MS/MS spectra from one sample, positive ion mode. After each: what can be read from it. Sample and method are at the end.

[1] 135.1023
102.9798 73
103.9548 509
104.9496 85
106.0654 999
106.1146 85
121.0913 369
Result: Tentative composition C6H15O3+. Some main peaks are unassigned, so the spectrum may be mixed. RT = 23.8 min

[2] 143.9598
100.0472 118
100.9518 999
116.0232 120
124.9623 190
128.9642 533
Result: Reads as inorganic or metal-containing ion. RT = 23.9 min

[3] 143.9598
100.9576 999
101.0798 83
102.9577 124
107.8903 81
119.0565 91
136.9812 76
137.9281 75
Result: Reads as inorganic or metal-containing ion. This scan alone may not settle the call. RT = 24.0 min

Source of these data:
Instrument: 6530 QTOF/MS
Run type: blank
Title: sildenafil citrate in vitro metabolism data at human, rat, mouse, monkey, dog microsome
